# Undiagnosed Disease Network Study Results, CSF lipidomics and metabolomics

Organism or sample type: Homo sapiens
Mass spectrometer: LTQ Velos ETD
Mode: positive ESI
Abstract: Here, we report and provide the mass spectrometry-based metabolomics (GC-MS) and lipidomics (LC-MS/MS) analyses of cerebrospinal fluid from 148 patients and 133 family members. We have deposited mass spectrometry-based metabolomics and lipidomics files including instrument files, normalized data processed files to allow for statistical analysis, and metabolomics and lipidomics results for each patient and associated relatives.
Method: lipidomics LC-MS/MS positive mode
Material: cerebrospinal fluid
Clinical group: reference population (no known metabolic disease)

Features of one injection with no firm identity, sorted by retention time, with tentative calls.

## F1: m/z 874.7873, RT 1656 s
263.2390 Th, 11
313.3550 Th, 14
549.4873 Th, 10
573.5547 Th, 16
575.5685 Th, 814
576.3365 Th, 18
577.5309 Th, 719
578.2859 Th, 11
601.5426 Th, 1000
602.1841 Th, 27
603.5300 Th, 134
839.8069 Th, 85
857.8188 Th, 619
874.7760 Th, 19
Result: Best ion formula, uncertain: C55H104NO6+.

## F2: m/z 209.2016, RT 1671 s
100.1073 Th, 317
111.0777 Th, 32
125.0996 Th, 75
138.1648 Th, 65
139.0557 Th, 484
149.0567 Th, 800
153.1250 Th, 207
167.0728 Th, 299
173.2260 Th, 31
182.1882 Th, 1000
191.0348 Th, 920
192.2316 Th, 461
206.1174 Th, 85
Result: Composition C13H25N2+; not identified further. A better scan would help confirm this.

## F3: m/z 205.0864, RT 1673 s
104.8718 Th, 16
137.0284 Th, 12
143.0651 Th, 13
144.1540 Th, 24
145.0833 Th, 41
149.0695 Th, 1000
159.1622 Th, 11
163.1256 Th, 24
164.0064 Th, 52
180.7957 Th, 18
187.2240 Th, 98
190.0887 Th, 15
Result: Best ion formula, uncertain: C12H13O3+. A better scan would help confirm this. Much of the strong signal is not assigned to this ion.

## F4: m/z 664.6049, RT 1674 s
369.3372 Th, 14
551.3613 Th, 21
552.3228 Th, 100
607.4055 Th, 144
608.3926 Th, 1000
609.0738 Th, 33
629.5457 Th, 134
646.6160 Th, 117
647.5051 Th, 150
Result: Likely inorganic or metal-containing ion.

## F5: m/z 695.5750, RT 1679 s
95.0856 Th, 12
109.1015 Th, 15
135.1175 Th, 19
147.1175 Th, 34
149.1331 Th, 18
161.1332 Th, 34
175.1489 Th, 17
243.2116 Th, 10
327.2308 Th, 1000 [C20H32NaO2+]
328.2343 Th, 115
369.3531 Th, 88 [C27H45+]
370.3564 Th, 12
695.5767 Th, 752 [C47H76NaO2+ (precursor)]
Result: Probably CE 20:4, C47H76O2, as [M+Na]+.

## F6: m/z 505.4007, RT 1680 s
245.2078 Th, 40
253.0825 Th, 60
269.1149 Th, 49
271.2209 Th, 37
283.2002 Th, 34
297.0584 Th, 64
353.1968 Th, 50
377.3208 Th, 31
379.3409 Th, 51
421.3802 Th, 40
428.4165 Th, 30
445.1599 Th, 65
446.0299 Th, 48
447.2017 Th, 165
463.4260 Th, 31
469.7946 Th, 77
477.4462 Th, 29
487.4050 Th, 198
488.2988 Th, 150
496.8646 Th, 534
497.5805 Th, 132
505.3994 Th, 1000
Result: Best ion formula, uncertain: C30H53N2O4+. A better scan would help confirm this.

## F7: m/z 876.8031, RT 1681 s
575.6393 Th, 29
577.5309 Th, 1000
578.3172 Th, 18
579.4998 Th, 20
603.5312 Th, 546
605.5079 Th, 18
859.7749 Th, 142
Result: Best ion formula, uncertain: C55H106NO6+. A better scan would help confirm this.

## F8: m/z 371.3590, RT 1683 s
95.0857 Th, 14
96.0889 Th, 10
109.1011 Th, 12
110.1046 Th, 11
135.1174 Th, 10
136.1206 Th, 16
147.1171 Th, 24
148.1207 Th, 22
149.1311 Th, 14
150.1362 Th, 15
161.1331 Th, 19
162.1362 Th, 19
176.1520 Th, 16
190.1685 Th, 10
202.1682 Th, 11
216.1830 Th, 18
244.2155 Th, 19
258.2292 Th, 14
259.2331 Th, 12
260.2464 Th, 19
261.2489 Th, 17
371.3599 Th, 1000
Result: By mass alone: 161.1331 C12H17+, 147.1171 C11H15+, 135.1174 C10H15+, 109.1011 C8H13+, 95.0857 C7H11+.

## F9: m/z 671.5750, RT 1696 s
95.0856 Th, 21
109.1015 Th, 22
121.1016 Th, 13
123.1173 Th, 15
135.1174 Th, 31
147.1175 Th, 48 [C11H15+]
149.1330 Th, 27
161.1331 Th, 51 [C12H17+]
175.1488 Th, 29
189.1645 Th, 12
201.1649 Th, 10
203.1805 Th, 12
215.1804 Th, 15
243.2117 Th, 16
257.2273 Th, 12
259.2434 Th, 12
287.2747 Th, 12
303.2305 Th, 1000 [C18H32NaO2+]
304.2341 Th, 143
369.3531 Th, 147 [C27H45+]
370.3567 Th, 37
671.5761 Th, 819 [C45H76NaO2+ (precursor)]
Result: A weak lead: CE 18:2, C45H76O2, [M+Na]+.

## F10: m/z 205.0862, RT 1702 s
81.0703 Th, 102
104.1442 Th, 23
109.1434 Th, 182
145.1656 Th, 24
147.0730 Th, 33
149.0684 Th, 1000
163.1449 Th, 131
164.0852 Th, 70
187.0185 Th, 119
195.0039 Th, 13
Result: Composition C12H13O3+; not identified further. A better scan would help confirm this. Much of the strong signal is not assigned to this ion.

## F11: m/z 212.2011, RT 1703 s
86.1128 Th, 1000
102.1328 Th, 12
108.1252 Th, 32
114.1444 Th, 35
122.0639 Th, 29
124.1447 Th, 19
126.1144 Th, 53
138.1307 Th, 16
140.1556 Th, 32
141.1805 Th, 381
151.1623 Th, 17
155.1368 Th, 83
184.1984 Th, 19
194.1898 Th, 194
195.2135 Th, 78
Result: Best ion formula, uncertain: C13H26NO+. A better scan would help confirm this.

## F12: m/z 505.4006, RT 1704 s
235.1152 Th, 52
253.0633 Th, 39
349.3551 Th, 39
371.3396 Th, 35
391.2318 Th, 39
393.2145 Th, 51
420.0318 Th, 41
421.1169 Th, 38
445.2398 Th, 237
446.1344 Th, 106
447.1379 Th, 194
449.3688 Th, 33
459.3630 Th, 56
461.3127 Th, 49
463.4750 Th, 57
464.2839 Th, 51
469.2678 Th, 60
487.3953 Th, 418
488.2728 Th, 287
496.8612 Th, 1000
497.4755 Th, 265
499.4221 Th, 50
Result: Best ion formula, uncertain: C30H53N2O4+. A better scan would help confirm this.

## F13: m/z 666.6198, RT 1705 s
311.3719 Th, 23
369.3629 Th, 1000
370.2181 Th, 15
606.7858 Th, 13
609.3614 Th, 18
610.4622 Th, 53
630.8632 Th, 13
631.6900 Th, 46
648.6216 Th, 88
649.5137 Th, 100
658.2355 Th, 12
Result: Composition C45H80NO2+; not identified further. A better scan would help confirm this.

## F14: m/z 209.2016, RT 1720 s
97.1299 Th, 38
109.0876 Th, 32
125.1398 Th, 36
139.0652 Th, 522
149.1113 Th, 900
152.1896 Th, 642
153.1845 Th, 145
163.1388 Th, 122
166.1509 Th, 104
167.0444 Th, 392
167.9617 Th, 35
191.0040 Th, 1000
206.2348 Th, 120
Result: Composition C13H25N2+; not identified further. A better scan would help confirm this.

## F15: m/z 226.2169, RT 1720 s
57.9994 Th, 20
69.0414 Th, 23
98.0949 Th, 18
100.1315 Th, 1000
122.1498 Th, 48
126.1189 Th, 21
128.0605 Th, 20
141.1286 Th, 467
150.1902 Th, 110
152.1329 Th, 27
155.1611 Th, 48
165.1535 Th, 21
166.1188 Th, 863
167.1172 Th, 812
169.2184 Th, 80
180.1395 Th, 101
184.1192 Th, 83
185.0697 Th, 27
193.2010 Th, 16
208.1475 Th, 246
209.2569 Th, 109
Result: Best ion formula, uncertain: C14H28NO+. A better scan would help confirm this.

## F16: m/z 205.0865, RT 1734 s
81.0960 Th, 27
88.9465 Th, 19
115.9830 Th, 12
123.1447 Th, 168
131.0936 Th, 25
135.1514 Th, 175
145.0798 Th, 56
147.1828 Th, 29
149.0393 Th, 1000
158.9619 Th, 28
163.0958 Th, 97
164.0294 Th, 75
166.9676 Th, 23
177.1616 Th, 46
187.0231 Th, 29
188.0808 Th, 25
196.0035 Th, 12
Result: Composition C12H13O3+; not identified further.

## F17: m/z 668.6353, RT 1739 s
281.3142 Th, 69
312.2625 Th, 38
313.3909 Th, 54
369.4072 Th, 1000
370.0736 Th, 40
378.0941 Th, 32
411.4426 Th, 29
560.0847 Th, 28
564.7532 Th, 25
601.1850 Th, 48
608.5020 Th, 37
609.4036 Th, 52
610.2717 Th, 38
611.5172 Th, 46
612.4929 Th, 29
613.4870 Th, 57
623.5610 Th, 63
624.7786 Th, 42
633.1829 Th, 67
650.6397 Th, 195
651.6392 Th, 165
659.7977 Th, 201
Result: Composition C45H82NO2+; not identified further. A better scan would help confirm this.

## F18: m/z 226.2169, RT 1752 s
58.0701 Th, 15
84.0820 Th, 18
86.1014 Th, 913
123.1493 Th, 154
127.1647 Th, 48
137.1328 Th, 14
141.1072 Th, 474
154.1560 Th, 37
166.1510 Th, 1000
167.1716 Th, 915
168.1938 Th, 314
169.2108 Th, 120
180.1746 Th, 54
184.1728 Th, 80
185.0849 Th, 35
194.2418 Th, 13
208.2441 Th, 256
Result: Best ion formula, uncertain: C14H28NO+. A better scan would help confirm this. Much of the strong signal is not assigned to this ion.

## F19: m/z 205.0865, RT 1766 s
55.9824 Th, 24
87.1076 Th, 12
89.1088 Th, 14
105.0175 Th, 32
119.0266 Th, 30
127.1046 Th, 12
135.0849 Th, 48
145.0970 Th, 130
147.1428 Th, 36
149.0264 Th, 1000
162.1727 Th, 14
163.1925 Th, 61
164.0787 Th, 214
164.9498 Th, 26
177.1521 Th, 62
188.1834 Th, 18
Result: Best ion formula, uncertain: C12H13O3+. A better scan would help confirm this. Much of the strong signal is not assigned to this ion.

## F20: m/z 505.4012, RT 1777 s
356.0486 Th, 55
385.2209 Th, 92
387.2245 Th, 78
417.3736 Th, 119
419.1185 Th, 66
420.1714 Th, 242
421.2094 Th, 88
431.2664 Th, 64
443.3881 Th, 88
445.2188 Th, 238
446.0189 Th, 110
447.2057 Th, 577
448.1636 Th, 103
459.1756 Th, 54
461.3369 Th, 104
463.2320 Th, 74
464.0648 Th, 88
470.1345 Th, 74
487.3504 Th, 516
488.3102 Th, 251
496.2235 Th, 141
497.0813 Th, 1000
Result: Best ion formula, uncertain: C30H53N2O4+. A better scan would help confirm this. Much of the strong signal is not assigned to this ion.

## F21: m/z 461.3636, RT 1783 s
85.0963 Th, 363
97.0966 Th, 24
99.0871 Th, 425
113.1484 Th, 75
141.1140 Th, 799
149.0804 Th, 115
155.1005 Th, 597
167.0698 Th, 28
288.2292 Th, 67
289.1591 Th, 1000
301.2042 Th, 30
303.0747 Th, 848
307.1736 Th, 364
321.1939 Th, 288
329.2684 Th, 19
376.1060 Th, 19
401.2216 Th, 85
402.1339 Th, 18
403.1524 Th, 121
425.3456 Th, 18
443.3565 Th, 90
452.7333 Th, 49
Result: Best ion formula, uncertain: C29H49O4+. A better scan would help confirm this. Much of the strong signal is not assigned to this ion.

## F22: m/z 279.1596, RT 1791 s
148.9781 Th, 17
149.0239 Th, 1000 [C8H5O3+]
150.1696 Th, 14
161.0991 Th, 13
176.0512 Th, 15
279.1570 Th, 20 [C16H23O4+ (precursor)]
Result: Ion C16H23O4+, likely [M+H]+ of C16H22O4; structure open. Class: Benzene and substituted derivatives.
Structure candidates for C16H22O4 [M+H]+, most likely first: 30% Dibutyl phthalate, CCCCOC(=O)c1ccccc1C(=O)OCCCC | 7% Octyl hydrogen phthalate, CCCCCCCCOC(=O)c1ccccc1C(=O)O | 6% Diisobutyl phthalate, CC(C)COC(=O)c1ccccc1C(=O)OCC(C)C | 57% none of these
